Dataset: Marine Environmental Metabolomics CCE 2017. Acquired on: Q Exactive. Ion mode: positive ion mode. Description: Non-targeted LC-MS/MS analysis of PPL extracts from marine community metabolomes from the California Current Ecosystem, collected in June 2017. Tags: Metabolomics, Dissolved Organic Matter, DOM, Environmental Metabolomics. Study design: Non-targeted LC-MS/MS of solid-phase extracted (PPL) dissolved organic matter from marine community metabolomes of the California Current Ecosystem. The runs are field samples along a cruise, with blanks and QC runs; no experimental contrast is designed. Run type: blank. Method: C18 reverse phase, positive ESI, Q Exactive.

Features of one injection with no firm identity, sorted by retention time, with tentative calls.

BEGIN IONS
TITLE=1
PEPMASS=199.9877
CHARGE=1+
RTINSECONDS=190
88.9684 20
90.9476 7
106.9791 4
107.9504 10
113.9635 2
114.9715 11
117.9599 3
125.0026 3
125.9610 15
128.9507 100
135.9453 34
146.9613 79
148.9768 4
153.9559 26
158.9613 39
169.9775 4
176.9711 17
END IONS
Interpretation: Reads as inorganic or metal-containing ion.

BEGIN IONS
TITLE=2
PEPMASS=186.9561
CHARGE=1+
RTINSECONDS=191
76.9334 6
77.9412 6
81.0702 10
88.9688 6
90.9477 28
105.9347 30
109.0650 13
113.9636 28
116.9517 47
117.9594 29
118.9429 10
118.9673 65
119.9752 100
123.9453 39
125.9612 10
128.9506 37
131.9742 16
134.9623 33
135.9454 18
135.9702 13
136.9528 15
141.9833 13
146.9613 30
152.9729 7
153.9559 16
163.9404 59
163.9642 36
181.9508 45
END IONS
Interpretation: Reads as inorganic or metal-containing ion.

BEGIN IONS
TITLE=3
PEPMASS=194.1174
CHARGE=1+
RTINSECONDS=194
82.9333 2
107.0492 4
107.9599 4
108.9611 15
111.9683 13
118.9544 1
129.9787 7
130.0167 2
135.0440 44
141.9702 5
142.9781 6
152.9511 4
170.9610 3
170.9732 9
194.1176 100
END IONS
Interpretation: Ion formula C11H16NO2+; adduct and structure open.

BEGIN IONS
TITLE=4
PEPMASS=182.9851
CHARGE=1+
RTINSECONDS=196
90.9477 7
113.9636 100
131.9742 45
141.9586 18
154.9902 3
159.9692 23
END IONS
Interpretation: Reads as inorganic or metal-containing ion.

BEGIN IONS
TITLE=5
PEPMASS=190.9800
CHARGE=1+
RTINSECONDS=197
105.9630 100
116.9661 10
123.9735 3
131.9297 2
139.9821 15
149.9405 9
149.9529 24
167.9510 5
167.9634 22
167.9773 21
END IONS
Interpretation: Reads as inorganic or metal-containing ion.

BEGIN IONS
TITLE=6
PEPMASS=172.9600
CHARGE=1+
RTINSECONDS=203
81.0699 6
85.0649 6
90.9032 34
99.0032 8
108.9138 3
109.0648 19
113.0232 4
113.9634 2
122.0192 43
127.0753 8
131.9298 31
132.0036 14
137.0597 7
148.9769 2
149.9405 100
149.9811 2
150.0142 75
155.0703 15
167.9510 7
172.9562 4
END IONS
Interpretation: Reads as inorganic or metal-containing ion.

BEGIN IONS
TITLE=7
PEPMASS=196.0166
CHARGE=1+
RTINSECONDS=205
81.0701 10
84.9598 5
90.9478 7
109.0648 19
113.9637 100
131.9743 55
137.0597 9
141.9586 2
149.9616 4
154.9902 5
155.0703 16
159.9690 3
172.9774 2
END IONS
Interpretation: Reads as inorganic or metal-containing ion.

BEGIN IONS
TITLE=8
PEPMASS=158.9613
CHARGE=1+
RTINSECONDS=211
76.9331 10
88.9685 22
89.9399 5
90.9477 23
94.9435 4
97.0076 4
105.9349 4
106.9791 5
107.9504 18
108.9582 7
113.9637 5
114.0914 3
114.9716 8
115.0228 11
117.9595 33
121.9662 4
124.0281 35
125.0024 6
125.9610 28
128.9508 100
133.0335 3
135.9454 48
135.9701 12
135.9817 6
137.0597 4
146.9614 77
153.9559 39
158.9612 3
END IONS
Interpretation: Reads as inorganic or metal-containing ion.

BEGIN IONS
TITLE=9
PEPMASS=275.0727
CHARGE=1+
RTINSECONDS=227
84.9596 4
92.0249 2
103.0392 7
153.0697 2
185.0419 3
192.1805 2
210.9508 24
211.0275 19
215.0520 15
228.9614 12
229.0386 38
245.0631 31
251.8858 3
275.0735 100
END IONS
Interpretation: Tentative composition C9H16NaO8+.

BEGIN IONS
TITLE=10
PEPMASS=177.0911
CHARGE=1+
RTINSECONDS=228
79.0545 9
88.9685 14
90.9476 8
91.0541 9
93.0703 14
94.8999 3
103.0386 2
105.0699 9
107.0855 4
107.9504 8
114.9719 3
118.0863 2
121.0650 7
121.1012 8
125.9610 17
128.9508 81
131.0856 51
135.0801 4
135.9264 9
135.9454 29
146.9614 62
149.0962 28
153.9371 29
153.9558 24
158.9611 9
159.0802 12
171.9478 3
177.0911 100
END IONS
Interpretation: Tentative composition C11H13O2+. Some main peaks are unassigned, so the spectrum may be mixed.

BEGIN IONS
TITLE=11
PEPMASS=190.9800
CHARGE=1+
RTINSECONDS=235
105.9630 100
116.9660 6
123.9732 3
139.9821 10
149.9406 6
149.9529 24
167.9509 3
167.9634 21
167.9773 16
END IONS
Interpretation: Reads as inorganic or metal-containing ion.

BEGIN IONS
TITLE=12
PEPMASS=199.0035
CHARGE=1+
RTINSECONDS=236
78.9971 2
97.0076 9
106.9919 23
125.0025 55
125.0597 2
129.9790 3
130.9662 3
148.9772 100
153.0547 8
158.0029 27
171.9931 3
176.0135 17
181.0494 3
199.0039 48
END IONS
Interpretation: Mass differences fit C2H2O3 to 125.0025.

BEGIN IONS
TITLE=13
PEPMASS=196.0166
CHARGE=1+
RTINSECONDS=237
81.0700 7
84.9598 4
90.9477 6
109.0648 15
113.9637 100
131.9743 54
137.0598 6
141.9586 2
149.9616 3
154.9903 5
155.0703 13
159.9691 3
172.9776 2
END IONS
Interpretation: Reads as inorganic or metal-containing ion.

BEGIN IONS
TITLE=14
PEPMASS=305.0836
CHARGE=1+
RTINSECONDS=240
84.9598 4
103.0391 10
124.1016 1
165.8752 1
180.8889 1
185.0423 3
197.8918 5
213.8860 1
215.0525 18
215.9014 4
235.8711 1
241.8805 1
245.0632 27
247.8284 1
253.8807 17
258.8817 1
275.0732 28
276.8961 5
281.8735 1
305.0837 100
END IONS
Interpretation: Ranked ion formulas (unconfirmed): C16H17O4S+ 0.65; C10H18NaO9+ 0.08. Top candidate: [M+H]+ of C16H16O4S. Assuming C16H17O4S+: fragments: 275.0732 C15H15O3S+, 245.0632 C14H13O2S+, 215.0525 C13H11OS+, 185.0423 C12H9S+, 103.0391 C4H7O3+. Mass differences fit CH2O to 275.0732, C2H4O2 to 245.0632.

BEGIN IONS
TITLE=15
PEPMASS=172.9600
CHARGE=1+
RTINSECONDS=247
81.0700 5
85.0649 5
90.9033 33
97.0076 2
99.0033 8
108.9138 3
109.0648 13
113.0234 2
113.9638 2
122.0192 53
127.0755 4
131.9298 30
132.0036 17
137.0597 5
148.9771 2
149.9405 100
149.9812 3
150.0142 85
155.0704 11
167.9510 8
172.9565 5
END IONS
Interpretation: Reads as inorganic or metal-containing ion.

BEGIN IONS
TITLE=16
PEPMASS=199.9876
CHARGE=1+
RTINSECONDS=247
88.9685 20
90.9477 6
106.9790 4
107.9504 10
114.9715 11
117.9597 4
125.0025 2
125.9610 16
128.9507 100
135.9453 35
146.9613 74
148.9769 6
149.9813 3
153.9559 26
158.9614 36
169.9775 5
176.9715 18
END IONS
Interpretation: Reads as inorganic or metal-containing ion.

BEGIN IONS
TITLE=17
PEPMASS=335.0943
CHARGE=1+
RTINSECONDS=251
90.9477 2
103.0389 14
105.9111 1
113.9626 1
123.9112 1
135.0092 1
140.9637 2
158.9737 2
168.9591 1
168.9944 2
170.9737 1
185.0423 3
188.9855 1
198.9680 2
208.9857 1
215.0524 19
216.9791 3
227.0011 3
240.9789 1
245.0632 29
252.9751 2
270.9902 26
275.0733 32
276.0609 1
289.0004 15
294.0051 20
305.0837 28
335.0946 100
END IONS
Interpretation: Likely formula C11H20O10 ([M+Na]+, ion C11H20NaO10+).
Annotated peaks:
335.0946 = C11H20NaO10+ (precursor)
305.0837 = C10H18NaO9+
275.0733 = C9H16NaO8+
245.0632 = C8H14NaO7+
227.0011 = C3H8NaO10+
215.0524 = C7H12NaO6+
185.0423 = C6H10NaO5+
103.0389 = C4H7O3+

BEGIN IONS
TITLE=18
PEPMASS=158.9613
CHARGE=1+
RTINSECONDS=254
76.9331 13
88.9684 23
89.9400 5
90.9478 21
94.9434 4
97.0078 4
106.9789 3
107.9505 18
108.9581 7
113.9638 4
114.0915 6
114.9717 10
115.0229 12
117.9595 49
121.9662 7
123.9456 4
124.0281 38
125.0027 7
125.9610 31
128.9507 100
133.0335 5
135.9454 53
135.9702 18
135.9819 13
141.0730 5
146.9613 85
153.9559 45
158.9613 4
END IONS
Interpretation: Reads as inorganic or metal-containing ion.

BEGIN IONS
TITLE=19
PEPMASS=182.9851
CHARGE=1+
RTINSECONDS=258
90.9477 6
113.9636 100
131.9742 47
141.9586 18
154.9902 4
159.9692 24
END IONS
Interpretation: Reads as inorganic or metal-containing ion.
